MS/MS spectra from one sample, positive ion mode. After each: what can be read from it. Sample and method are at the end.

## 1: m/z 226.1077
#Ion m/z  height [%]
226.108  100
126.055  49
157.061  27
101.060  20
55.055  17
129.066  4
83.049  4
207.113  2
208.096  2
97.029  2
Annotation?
Ion formula probably C11H16NO4+. (p = 0.63). RT = 0.9 min.
Chance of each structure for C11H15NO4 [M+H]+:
0.35 5-(3-hydroxy-2-methyl-4-oxo-1-pyridinyl)pentanoic acid, Cc1c(O)c(=O)ccn1CCCCC(=O)O
0.65 other
Peak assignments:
226.108 C11H16NO4+ (precursor)
208.096 C11H14NO3+ (loss of H2O)
126.055 C6H8NO2+
101.060 C5H9O2+
97.029 C5H5O2+
83.049 C5H7O+
55.055 C4H7+

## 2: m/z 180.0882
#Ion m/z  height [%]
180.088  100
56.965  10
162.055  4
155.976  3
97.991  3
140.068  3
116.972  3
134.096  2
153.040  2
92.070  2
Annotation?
By mass alone: 134.096 C9H12N+, 92.070 C3H10NO2+. RT = 0.6 min

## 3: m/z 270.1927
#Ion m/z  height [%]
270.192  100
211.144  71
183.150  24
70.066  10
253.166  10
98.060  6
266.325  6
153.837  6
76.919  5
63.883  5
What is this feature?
[M+H]+ of C12H23N5O2; a weak lead is cyclo(L-Leu-Arg), CC(C)CC1NC(=O)C(CCCNC(=N)N)NC1=O or something close to it. Likely class: Carboxylic acids and derivatives. (p = 0.51). RT = 0.7 min.
Chance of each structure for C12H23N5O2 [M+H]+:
0.44 cyclo(L-Leu-Arg), CC(C)CC1NC(=O)C(CCCNC(=N)N)NC1=O
0.07 CCC(C)C1NC(=O)C(CCCNC(=N)N)NC1=O (in silico)
0.49 other
Peak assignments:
270.192 C12H24N5O2+ (precursor)
253.166 C12H21N4O2+ (loss of NH3)
211.144 C11H19N2O2+ (loss of CH5N3)
183.150 C10H19N2O+ (loss of C2H5N3O)
98.060 C5H8NO+
70.066 C4H8N+

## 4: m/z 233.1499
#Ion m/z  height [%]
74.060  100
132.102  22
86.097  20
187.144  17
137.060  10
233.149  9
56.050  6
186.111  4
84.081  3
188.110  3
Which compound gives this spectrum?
Likely formula C10H20N2O4 ([M+H]+, ion C10H21N2O4+). Likely class: Carboxylic acids and derivatives. (p = 0.97). RT = 0.6 min.
Chance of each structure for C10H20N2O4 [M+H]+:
0.30 Threonylleucine, CC(C)CC(NC(=O)C(N)C(C)O)C(=O)O
0.10 Thr-Ile, CCC(C)C(NC(=O)C(N)C(C)O)C(=O)O
0.60 other
Peak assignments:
233.149 C10H21N2O4+ (precursor)
187.144 C9H19N2O2+ (loss of CH2O2)
137.060 C8H9O2+ (loss of C2H12N2O2)
132.102 C6H14NO2+
86.097 C5H12N+
74.060 C3H8NO+
56.050 C3H6N+

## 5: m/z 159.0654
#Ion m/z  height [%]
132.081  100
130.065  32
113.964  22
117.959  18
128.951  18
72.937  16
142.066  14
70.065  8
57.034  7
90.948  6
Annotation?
Ion formula probably C7H11O4+. This scan alone may not settle the call. Much of the strong signal is not assigned to this ion. RT = 0.9 min

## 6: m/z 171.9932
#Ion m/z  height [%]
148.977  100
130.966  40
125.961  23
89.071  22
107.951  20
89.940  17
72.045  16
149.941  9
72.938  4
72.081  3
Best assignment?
Likely inorganic or metal-containing ion. (p = 0.80). RT = 0.7 min

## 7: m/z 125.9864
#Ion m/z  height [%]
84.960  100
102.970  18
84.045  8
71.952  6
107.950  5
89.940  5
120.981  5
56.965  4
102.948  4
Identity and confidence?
Probably not a sample metabolite as such: calcium adduct ion, CaC3H4NO2+. (p = 0.65). RT = 0.7 min

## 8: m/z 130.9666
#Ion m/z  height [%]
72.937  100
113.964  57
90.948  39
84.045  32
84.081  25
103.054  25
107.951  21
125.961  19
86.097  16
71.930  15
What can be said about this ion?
Probably not a sample metabolite as such: iron adduct ion, FeC2H5NO2+. (p = 0.97). RT = 0.6 min

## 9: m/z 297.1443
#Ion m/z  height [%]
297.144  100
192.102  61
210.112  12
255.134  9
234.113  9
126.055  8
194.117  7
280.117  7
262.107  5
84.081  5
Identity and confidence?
Composition C14H21N2O5+; not identified further. This scan alone may not settle the call. (p = 0.97). RT = 0.5 min.
Chance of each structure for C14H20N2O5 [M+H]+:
0.10 CC(=O)NC(CCCCn1cc(O)c(=O)cc1C)C(=O)O (in silico)
0.04 CC(=O)NC(CCCCn1ccc(=O)c(O)c1C)C(=O)O (in silico)
0.04 CC(=O)NC(CCCCNCC(=O)c1ccco1)C(=O)O (in silico)
0.82 other
Peak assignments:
297.144 C14H21N2O5+ (precursor)
280.117 C14H18NO5+ (loss of NH3)
262.107 C14H16NO4+ (loss of H2O + NH3)
255.134 C12H19N2O4+ (loss of C2H2O)
234.113 C13H16NO3+ (loss of CH5NO2)
210.112 C11H16NO3+ (loss of C3H5NO2)
194.117 C11H16NO2+
192.102 C11H14NO2+
126.055 C6H8NO2+
84.081 C5H10N+

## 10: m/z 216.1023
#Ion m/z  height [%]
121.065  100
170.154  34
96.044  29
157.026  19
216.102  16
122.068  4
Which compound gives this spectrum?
Likely formula C13H13NO2 ([M+H]+, ion C13H14NO2+). (p = 0.79). RT = 0.8 min.
Peak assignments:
216.102 C13H14NO2+ (precursor)
121.065 C8H9O+ (loss of C5H5NO)
96.044 C5H6NO+

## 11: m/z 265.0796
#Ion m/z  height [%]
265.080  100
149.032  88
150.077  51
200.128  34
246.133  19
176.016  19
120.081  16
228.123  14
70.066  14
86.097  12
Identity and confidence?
[M+Na]+ of C10H14N2O5; best candidate, uncertain: Thymidine, Cc1cn(C2CC(O)C(CO)O2)c(=O)[nH]c1=O. (p = 0.50). RT = 0.5 min.
Chance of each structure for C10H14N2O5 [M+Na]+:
0.50 Thymidine, Cc1cn(C2CC(O)C(CO)O2)c(=O)[nH]c1=O
0.07 Cc1cn(C2OCC(O)C2CO)c(=O)nc1O
0.43 other
Peak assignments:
265.080 C10H14N2NaO5+ (precursor)
149.032 C5H6N2NaO2+
120.081 C8H10N+
86.097 C5H12N+
70.066 C4H8N+

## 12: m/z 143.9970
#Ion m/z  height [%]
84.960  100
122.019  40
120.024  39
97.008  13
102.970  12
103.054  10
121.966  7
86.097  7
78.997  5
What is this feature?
Likely inorganic or metal-containing ion. This scan alone may not settle the call. (p = 0.78). RT = 0.7 min

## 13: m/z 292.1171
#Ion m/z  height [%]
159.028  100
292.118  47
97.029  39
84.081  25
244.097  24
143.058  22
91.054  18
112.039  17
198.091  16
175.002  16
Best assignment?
Ion formula probably C15H18NO5+. This scan alone may not settle the call. (p = 0.76). RT = 0.5 min.
Peak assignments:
292.118 C15H18NO5+ (precursor)
244.097 C14H14NO3+ (loss of CH4O2)
198.091 C13H12NO+ (loss of C2H6O4)
159.028 C6H7O5+
112.039 C5H6NO2+
97.029 C5H5O2+
91.054 C7H7+
84.081 C5H10N+

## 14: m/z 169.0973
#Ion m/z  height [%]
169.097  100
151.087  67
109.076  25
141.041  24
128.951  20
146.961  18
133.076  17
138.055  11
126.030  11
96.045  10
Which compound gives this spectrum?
Likely formula C8H12N2O2 ([M+H]+, ion C8H13N2O2+). (p = 0.76). RT = 0.5 min.
Peak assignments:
169.097 C8H13N2O2+ (precursor)
151.087 C8H11N2O+ (loss of H2O)
138.055 C7H8NO2+ (loss of CH5N)
133.076 C8H9N2+ (loss of 2 H2O)
109.076 C6H9N2+ (loss of C2H4O2)
96.045 C5H6NO+ (loss of C3H7NO)

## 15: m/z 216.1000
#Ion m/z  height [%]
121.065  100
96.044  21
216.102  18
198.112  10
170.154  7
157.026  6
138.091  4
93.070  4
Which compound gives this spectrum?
Likely formula C13H13NO2 ([M+H]+, ion C13H14NO2+). (p = 0.86). RT = 0.7 min.
Peak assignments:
216.102 C13H14NO2+ (precursor)
121.065 C8H9O+ (loss of C5H5NO)
96.044 C5H6NO+
93.070 C7H9+

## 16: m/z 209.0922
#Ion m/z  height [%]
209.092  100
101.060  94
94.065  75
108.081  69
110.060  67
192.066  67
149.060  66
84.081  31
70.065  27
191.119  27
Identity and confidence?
[M+H]+ of C10H12N2O3, probably Kynurenine, Nc1ccccc1C(=O)CC(N)C(=O)O. Likely class: Organooxygen compounds. (p = 0.82). RT = 0.5 min.
Chance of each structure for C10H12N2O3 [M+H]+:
0.82 Kynurenine, Nc1ccccc1C(=O)CC(N)C(=O)O
0.18 other
Peak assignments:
209.092 C10H13N2O3+ (precursor)
192.066 C10H10NO3+ (loss of NH3)
149.060 C9H9O2+ (loss of CH4N2O)
110.060 C6H8NO+ (loss of C4H5NO2)
108.081 C7H10N+
101.060 C5H9O2+
94.065 C6H8N+ (piece *c1ccccc1N)
84.081 C5H10N+
70.065 C4H8N+

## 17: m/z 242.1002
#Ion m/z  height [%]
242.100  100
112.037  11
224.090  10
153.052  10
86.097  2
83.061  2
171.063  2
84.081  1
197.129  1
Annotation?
[M+Na]+ of C9H17NO5, probably pantothenic acid, CC(C)(CO)C(O)C(=O)NCCC(=O)O. (p = 0.84). RT = 0.5 min.
Chance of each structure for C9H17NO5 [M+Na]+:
0.84 pantothenic acid, CC(C)(CO)C(O)C(=O)NCCC(=O)O
0.16 other
Peak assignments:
242.100 C9H17NNaO5+ (precursor)
224.090 C9H15NNaO4+ (loss of H2O)
171.063 C6H12NaO4+ (loss of C3H5NO)
153.052 C6H10NaO3+ (loss of C3H7NO2)
112.037 C3H7NNaO2+
86.097 C5H12N+
84.081 C5H10N+

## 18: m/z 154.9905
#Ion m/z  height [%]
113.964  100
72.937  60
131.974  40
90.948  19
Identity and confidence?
Likely inorganic or metal-containing ion. (p = 0.80). RT = 0.6 min

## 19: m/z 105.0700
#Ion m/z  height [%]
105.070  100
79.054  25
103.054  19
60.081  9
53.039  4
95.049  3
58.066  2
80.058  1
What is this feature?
Composition C8H9+; not identified further. RT = 0.7 min

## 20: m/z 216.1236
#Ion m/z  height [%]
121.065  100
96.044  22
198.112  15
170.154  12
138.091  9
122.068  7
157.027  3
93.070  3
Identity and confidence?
Likely formula C10H17NO4 ([M+H]+, ion C10H18NO4+). (p = 0.84). RT = 0.7 min.
Peak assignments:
198.112 C10H16NO3+ (loss of H2O)
138.091 C8H12NO+ (loss of C2H6O3)
121.065 C8H9O+ (loss of C2H9NO3)
96.044 C5H6NO+

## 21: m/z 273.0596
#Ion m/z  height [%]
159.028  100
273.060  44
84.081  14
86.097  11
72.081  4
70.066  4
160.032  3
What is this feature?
Likely formula C10H10N4O4 ([M+Na]+, ion C10H10N4NaO4+). (p = 0.81). RT = 0.5 min.
Chance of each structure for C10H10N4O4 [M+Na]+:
0.09 O=c1[nH]cnc2c1ncn2C1OC(CO)C2OC21
0.03 O=c1[nH]cnc2c1ncn2C1OC(CO)=CC1O
0.88 other
Peak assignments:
273.060 C10H10N4NaO4+ (precursor)
159.028 C5H4N4NaO+
70.066 C4H8N+

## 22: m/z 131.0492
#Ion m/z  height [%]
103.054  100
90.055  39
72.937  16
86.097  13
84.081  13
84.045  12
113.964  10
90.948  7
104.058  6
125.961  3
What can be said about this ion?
Mass differences fit CO to 103.054. By mass alone: 103.054 C8H7+, 84.081 C5H10N+. RT = 0.5 min

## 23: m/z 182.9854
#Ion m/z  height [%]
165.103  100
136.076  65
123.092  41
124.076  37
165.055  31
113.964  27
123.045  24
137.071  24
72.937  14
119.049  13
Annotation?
Probably not a sample metabolite as such: iron adduct ion, FeC5H7N2O2+. This scan alone may not settle the call. (p = 0.76). RT = 0.6 min

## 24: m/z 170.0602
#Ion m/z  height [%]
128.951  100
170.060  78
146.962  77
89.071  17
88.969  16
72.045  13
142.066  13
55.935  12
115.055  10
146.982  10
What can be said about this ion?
Composition C11H8NO+; not identified further. May be an in-source fragment. Much of the strong signal is not assigned to this ion. RT = 0.9 min

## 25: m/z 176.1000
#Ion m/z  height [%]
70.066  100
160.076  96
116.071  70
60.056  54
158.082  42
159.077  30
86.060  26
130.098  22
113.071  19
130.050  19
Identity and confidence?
No annotation. RT = 0.5 min

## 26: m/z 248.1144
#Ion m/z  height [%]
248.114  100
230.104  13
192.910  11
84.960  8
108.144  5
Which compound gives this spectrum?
Ion formula probably C11H14N5O2+. This scan alone may not settle the call. RT = 0.7 min

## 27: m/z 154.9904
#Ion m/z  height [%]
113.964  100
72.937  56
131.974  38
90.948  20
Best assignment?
Likely inorganic or metal-containing ion. (p = 0.80). RT = 1.0 min

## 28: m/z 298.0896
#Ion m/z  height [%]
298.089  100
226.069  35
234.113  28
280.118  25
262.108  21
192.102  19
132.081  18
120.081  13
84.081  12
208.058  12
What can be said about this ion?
Likely formula C11H17NO7 ([M+Na]+, ion C11H17NNaO7+). This scan alone may not settle the call. (p = 0.92). RT = 0.5 min.
Chance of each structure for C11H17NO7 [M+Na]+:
0.43 CC(O)=NC1C2OCC(O2)C(O)C1OC(C)C(=O)O
0.04 CC(=O)NC1C2COC(O2)C(O)C1OC(C)C(=O)O
0.53 other
Peak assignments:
298.089 C11H17NNaO7+ (precursor)
226.069 C8H13NNaO5+ (loss of C3H4O2)
208.058 C8H11NNaO4+ (loss of C3H6O3)
132.081 C9H10N+
120.081 C8H10N+
84.081 C5H10N+

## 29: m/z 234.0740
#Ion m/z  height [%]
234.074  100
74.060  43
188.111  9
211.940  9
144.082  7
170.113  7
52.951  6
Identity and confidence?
By mass alone: 74.060 C3H8NO+. Formula candidates: C10H11F3NO2+ (score 0.14, explains 45%). RT = 0.7 min

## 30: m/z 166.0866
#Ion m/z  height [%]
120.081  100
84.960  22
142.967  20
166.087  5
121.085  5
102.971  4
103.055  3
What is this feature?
Likely formula C9H11NO2 ([M+H]+, ion C9H12NO2+). This scan alone may not settle the call. (p = 0.87). RT = 0.7 min.
Peak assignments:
166.087 C9H12NO2+ (precursor)
120.081 C8H10N+ (loss of CH2O2)

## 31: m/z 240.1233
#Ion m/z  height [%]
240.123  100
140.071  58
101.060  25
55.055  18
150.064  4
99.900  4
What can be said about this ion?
Likely formula C12H17NO4 ([M+H]+, ion C12H18NO4+). This scan alone may not settle the call. (p = 0.77). RT = 1.0 min.
Peak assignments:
240.123 C12H18NO4+ (precursor)
140.071 C7H10NO2+
101.060 C5H9O2+
55.055 C4H7+

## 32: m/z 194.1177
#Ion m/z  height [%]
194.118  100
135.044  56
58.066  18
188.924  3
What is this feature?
[M]+ of C11H16NO2; best candidate, uncertain: (4-carboxyphenyl)methyl-trimethylazanium, C[N+](C)(C)Cc1ccc(C(=O)O)cc1. (p = 0.57). RT = 0.6 min.
Chance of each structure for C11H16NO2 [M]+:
0.57 (4-carboxyphenyl)methyl-trimethylazanium, C[N+](C)(C)Cc1ccc(C(=O)O)cc1
0.06 (3-carboxyphenyl)methyl-trimethylazanium, C[N+](C)(C)Cc1cccc(C(=O)O)c1
0.37 other
Peak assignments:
194.118 C11H16NO2+ (precursor)
135.044 C8H7O2+ (loss of C3H9N)
58.066 C3H8N+

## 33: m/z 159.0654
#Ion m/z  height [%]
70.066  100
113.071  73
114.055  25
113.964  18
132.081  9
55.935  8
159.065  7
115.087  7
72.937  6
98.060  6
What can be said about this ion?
By mass alone: 114.055 C5H8NO2+, 113.071 C5H9N2O+, 98.060 C5H8NO+. RT = 0.6 min

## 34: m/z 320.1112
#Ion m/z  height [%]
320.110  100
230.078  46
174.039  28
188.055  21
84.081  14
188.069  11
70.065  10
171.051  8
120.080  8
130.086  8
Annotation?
Likely formula C14H19NO6 ([M+Na]+, ion C14H19NNaO6+). (p = 0.78). RT = 0.5 min.
Chance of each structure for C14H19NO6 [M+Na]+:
0.09 O=C(O)C(Cc1ccccc1)NC1OC(CO)C(O)C1O
0.04 O=C(O)C(Cc1ccccc1)NCC(O)=C(O)C(O)CO
0.87 other
Peak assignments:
320.110 C14H19NNaO6+ (precursor)
230.078 C11H13NNaO3+ (loss of C3H6O3)
188.069 C9H11NNaO2+
188.055 C7H10NO5+
174.039 C6H8NO5+
130.086 C6H12NO2+
120.080 C8H10N+
84.081 C5H10N+
70.065 C4H8N+

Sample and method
Source: Rattus
MS platform: Q Exactive
Preparation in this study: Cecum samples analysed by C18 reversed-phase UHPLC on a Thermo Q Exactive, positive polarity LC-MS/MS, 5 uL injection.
Material: cecum
Method: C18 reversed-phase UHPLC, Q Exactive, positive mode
Project: SEED - Rat Cecum
MassIVE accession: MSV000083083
